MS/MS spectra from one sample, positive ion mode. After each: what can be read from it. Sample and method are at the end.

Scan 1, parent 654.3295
114.152:48; 115.957:54; 140.130:47; 172.223:47; 205.252:51; 297.241:51 "C18H33O3+"; 306.987:51; 330.125:54 "C18H21NO3P+"; 365.423:49; 393.002:45; 393.086:118 "C15H23O8P2+"; 525.180:294 "C25H35O8P2+"; 563.283:50; 581.242:999 "C29H43O8P2+"; 626.370:47; 628.621:49; 637.305:371 "C33H51O8P2+"; 646.772:54; 648.288:62
Which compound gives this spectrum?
Tentative composition C33H54NO8P2+. (p = 0.58). RT 22.7 min.
Possible structures for C33H50O8P2 [M+NH4]+ (probability): CC(C)(C)c1ccc(OP2(=O)OCC3(CO2)COP(=O)(Oc2ccc(C(C)(C)C)cc2C(C)(C)C)OC3)c(C(C)(C)C)c1: 0.33; not listed: 0.67

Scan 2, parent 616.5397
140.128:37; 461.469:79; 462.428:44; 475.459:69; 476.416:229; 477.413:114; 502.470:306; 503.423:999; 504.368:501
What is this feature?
Reads as inorganic or metal-containing ion. This scan alone may not settle the call. (p = 0.78). RT 22.2 min.

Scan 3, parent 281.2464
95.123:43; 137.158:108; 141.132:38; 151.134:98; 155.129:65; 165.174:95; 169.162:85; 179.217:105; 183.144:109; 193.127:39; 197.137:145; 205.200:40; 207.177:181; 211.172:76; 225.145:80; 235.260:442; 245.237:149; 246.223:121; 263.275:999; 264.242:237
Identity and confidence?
Tentative composition C18H33O2+. This scan alone may not settle the call. Some main peaks are unassigned, so the spectrum may be mixed. RT 22.5 min.

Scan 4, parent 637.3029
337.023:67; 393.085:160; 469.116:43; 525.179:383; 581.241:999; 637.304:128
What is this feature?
Losses from the precursor: C4H8 to 581.241. Tentative formulas, best first: C29H49O15+ 0.86. If right, neutral C29H48O15, [M+H]+. Assuming C29H49O15+: main product ions: 581.241 C25H41O15+, 525.179 C21H33O15+, 469.116 C17H25O15+, 393.085 C11H21O15+, 337.023 C7H13O15+. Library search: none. RT 22.3 min.

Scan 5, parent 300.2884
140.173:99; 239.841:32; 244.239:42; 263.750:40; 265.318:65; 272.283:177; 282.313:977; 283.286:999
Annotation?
Ion C18H38NO2+, likely [M+H]+ of C18H37NO2; structure open. RT 22.4 min.

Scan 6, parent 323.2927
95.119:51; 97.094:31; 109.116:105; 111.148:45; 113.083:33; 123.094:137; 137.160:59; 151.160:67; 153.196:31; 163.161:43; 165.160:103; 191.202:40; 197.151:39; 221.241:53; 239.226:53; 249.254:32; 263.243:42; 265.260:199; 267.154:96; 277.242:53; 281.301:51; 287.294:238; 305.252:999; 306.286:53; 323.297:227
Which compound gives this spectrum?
Composition C21H39O2+; not identified further. This scan alone may not settle the call. Some main peaks are unassigned, so the spectrum may be mixed. RT 22.3 min.

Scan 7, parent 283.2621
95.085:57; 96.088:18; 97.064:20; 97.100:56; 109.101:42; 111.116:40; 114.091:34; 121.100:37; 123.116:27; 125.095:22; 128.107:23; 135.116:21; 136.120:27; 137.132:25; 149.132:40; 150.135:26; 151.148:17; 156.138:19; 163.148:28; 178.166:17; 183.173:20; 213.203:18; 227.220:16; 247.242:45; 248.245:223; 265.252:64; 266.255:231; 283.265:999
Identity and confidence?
Losses from the precursor: H2O to 265.252, 2 H2O to 247.242. By mass alone: 151.148 C11H19+, 137.132 C10H17+, 123.116 C9H15+, 111.116 C8H15+, 109.101 C8H13+, 97.100 C7H13+, 95.085 C7H11+. No formula scored well. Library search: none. RT 22.3 min.

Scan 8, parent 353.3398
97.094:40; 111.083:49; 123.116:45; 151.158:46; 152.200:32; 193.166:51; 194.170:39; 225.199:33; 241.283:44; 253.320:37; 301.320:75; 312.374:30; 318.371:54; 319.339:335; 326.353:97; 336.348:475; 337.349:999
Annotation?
Tentative composition C23H45O2+. This scan alone may not settle the call. RT 22.3 min.

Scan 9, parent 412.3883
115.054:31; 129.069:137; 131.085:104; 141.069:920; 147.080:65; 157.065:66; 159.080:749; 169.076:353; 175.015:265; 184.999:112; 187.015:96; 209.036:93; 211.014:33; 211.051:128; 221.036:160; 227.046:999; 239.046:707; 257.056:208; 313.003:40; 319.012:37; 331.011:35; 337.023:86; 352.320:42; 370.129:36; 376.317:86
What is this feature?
By mass alone: 141.069 C11H9+, 131.085 C10H11+, 129.069 C10H9+. No formula scored well. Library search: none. RT 22.2 min.

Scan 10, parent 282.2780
95.085:80 "C7H11+"; 97.101:110 "C7H13+"; 100.075:53 "C5H10NO+"; 109.101:66 "C8H13+"; 111.080:47 "C7H11O+"; 111.116:89 "C8H15+"; 114.091:100 "C6H12NO+"; 121.101:57 "C9H13+"; 123.117:49 "C9H15+"; 125.096:39 "C8H13O+"; 125.132:31 "C9H17+"; 128.107:80 "C7H14NO+"; 135.117:112 "C10H15+"; 137.132:29 "C10H17+"; 139.111:42 "C9H15O+"; 142.122:61 "C8H16NO+"; 149.132:99 "C11H17+"; 153.127:31 "C10H17O+"; 156.138:40 "C9H18NO+"; 163.148:57; 170.153:35 "C10H20NO+"; 177.164:48; 184.169:34 "C11H22NO+"; 191.179:39; 226.216:30 "C14H28NO+"; 247.241:313 "C18H31+"; 265.252:291 "C18H33O+"; 282.278:999 "precursor"
Best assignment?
Tentatively the lipid FA 18:1 amide (C18H35NO, [M+H]+). (p = 0.53). RT 22.5 min.

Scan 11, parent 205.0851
107.049:269 "C7H7O+"; 107.085:215 "C8H11+"; 109.100:157; 115.925:85; 121.101:529 "C9H13+"; 135.080:999 "C9H11O+"; 135.116:462; 146.968:91; 148.938:76; 149.059:339 "C9H9O2+"; 149.096:290 "C10H13O+"; 149.132:610; 159.079:97 "C11H11O+"; 159.117:118; 161.192:98; 163.112:319; 163.148:141; 177.090:278 "C11H13O2+"; 177.127:332; 205.087:344 "precursor"
Identity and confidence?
Tentative composition C12H13O3+. (p = 0.71). RT 21.9 min.

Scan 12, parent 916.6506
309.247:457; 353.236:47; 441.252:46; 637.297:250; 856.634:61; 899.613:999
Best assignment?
Tentative composition C46H94NO16+. This scan alone may not settle the call. RT 21.8 min.

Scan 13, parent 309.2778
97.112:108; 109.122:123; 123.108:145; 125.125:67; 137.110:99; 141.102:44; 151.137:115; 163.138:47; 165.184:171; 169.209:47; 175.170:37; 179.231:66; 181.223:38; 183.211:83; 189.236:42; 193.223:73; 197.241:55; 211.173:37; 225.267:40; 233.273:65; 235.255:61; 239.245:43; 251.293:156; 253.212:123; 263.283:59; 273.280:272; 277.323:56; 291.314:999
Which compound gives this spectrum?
Composition C20H37O2+; not identified further. This scan alone may not settle the call. Some main peaks are unassigned, so the spectrum may be mixed. RT 22.8 min.

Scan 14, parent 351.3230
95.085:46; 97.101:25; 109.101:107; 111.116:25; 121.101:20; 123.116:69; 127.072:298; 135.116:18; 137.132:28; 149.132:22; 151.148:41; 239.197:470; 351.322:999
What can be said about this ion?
By mass alone: 151.148 C11H19+, 137.132 C10H17+, 123.116 C9H15+, 111.116 C8H15+, 109.101 C8H13+, 97.101 C7H13+, 95.085 C7H11+. No formula scored well. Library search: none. RT 22.3 min.

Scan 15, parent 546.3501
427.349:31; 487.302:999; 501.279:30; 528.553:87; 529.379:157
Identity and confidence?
Tentatively the lipid LPC 18:0 (C26H54NO7P, [M+Na]+). This scan alone may not settle the call. (p = 0.65). RT 22.4 min.

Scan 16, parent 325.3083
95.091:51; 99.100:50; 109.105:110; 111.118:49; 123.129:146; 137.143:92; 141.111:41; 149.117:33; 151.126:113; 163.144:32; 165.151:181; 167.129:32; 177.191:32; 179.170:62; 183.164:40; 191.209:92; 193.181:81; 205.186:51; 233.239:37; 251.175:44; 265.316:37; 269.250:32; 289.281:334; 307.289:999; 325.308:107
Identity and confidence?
Composition C21H41O2+; not identified further. This scan alone may not settle the call. Some main peaks are unassigned, so the spectrum may be mixed. RT 22.2 min.

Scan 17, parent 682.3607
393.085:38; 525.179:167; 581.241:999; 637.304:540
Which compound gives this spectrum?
Losses from the precursor: C2H7N to 637.304. Tentative formulas, best first: C31H56NO15+ 0.84. Assuming C31H56NO15+: main product ions: 637.304 C29H49O15+, 581.241 C25H41O15+, 525.179 C21H33O15+. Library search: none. RT 22.5 min.

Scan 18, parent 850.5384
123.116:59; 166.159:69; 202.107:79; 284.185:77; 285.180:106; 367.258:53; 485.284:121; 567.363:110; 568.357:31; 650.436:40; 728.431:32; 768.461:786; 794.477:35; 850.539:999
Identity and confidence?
By mass alone: 166.159 C11H20N+, 123.116 C9H15+. No formula scored well. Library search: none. RT 22.7 min.

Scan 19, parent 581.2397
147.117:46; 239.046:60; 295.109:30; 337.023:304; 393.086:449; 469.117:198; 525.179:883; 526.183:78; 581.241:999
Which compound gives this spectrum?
Losses from the precursor: C4H8 to 525.179. By mass alone: 147.117 C11H15+. Tentative formulas, best first: C23H42NaO15+ 0.25. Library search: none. RT 22.6 min.

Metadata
Organism or sample type: Homo sapiens
Mass spectrometer: LTQ Orbitrap Velos
Run details: time: 36 h; extract: MPLEx chloroform phase (lipids); treatment: mock infection; material: primary human microvascular endothelial cells; method: lipidomics, positive mode, HSS T3 column, LTQ Orbitrap Velos
Project: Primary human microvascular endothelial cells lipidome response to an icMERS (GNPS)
